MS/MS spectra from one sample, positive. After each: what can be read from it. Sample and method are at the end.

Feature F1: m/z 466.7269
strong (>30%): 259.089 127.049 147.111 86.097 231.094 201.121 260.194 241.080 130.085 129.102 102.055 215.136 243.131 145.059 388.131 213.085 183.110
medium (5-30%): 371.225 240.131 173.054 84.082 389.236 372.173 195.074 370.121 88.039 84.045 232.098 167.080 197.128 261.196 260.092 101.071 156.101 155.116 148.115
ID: Small ions: 102.055 C4H8NO2+, 101.071 C4H9N2O+, 88.039 C3H6NO2+, 86.097 C5H12N+, 84.082 C5H10N+, 84.045 C4H6NO+. Eluted at 3.4 min.

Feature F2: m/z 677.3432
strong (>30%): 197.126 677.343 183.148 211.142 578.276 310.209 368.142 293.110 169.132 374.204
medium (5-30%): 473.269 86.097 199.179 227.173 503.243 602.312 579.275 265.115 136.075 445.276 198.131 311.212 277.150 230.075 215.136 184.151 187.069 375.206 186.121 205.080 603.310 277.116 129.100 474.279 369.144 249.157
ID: Neutral losses: C2H5NO2 to 602.312. Small ions: 86.097 C5H12N+. Eluted at 3.4 min.

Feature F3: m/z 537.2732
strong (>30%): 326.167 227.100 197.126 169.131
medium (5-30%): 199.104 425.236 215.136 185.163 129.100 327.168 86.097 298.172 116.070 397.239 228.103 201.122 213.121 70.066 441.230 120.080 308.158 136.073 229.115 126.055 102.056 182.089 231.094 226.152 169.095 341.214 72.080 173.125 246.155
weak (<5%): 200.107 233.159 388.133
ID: Small ions: 126.055 C6H8NO2+, 120.080 C8H10N+, 116.070 C5H10NO2+, 86.097 C5H12N+, 72.080 C4H10N+. Eluted at 3.4 min.

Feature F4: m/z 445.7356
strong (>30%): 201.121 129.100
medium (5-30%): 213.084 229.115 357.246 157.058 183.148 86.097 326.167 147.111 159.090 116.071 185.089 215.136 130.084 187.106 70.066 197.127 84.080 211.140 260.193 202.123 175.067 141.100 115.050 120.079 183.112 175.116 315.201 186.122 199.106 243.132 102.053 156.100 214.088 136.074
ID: Small ions: 116.071 C5H10NO2+, 115.050 C4H7N2O2+, 86.097 C5H12N+. Eluted at 3.4 min.

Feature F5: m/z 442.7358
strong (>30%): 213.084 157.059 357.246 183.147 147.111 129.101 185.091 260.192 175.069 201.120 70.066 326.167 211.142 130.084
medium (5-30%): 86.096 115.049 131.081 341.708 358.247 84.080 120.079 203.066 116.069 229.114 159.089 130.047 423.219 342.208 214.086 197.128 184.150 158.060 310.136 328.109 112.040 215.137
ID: Small ions: 112.040 C5H6NO2+, 86.096 C5H12N+, 84.080 C5H10N+. Eluted at 3.4 min.

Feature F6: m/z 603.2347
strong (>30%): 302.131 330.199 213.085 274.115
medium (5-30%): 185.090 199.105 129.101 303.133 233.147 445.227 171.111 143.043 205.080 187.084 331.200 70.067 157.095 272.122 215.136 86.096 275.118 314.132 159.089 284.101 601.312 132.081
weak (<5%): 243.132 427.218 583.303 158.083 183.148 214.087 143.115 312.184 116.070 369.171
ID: Small ions: 132.081 C9H10N+, 86.096 C5H12N+. Eluted at 3.4 min.

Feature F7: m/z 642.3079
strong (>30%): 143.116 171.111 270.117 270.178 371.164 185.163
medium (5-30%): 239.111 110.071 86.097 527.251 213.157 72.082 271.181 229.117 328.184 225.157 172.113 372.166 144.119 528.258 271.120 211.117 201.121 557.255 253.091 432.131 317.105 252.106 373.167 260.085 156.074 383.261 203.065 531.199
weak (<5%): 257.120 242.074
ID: Small ions: 110.071 C5H8N3+, 86.097 C5H12N+, 72.082 C4H10N+. Eluted at 3.5 min.

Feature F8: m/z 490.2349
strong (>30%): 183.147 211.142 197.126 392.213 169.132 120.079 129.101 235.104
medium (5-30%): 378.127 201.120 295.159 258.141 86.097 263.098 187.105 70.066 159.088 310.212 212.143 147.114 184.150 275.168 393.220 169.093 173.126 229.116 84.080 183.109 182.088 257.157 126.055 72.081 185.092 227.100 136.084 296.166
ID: Small ions: 126.055 C6H8NO2+, 86.097 C5H12N+, 72.081 C4H10N+. Eluted at 3.5 min.

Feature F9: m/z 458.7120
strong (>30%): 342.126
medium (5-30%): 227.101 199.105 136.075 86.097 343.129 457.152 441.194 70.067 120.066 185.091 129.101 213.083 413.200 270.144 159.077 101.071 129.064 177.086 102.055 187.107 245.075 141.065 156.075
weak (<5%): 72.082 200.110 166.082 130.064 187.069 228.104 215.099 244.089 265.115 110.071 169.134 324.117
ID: Small ions: 159.077 C6H11N2O3+, 120.066 C4H10NO3+, 102.055 C4H8NO2+, 101.071 C4H9N2O+, 86.097 C5H12N+. Eluted at 3.5 min.

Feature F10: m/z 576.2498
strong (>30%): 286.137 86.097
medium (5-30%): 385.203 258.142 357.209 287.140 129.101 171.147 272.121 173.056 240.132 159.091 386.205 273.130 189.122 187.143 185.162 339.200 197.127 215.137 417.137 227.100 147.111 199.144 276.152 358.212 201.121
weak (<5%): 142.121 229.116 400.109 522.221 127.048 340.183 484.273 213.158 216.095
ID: Small ions: 173.056 C6H9N2O4+, 86.097 C5H12N+. Eluted at 3.5 min.

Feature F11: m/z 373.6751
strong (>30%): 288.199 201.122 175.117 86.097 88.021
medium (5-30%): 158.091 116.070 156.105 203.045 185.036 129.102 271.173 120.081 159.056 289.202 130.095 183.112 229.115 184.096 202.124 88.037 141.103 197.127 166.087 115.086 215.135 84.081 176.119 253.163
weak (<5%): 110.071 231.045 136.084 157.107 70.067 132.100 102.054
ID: Small ions: 166.087 C9H12NO2+, 141.103 C7H13N2O+, 120.081 C8H10N+, 86.097 C5H12N+, 84.081 C5H10N+. Eluted at 3.5 min.

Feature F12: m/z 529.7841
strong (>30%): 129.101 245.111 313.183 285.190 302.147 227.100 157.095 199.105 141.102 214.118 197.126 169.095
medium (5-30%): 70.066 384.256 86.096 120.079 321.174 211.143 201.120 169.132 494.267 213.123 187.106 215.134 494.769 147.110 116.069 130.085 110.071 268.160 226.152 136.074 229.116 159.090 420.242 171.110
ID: Small ions: 110.071 C5H8N3+, 86.096 C5H12N+. Eluted at 3.5 min.

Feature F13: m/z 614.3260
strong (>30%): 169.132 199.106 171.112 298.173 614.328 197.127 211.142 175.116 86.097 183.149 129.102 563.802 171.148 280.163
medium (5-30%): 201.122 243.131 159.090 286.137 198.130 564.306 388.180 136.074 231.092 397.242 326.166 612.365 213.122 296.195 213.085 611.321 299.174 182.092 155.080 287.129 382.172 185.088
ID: Small ions: 86.097 C5H12N+. Eluted at 3.6 min.

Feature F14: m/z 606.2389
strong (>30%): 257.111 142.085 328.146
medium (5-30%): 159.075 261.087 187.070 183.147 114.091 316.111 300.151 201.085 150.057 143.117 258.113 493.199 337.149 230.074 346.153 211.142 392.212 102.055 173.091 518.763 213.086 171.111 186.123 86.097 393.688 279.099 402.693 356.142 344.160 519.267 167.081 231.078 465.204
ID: Small ions: 102.055 C4H8NO2+, 86.097 C5H12N+. Eluted at 3.6 min.

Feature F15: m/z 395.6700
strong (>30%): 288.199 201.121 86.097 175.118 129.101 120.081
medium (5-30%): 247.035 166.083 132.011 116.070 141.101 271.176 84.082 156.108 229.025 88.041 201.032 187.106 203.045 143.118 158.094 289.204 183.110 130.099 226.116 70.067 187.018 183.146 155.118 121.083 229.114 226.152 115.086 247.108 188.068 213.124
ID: Small ions: 120.081 C8H10N+, 116.070 C5H10NO2+, 86.097 C5H12N+, 84.082 C5H10N+. Eluted at 3.6 min.

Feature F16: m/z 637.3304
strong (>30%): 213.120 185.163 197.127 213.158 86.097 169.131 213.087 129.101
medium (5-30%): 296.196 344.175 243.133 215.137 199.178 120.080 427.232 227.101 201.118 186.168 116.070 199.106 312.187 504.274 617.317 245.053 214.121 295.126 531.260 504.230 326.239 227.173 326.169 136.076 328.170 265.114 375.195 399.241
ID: Small ions: 136.076 C8H10NO+, 116.070 C5H10NO2+, 86.097 C5H12N+. Eluted at 3.6 min.

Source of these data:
Source given for the study: food metagenome
MS platform: maXis
Study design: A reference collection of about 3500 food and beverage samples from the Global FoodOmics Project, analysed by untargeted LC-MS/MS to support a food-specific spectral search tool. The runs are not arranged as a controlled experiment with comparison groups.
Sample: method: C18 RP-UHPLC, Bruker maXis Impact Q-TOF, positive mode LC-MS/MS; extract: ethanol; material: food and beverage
Dataset: Global Foodomics dataset 3500
Repository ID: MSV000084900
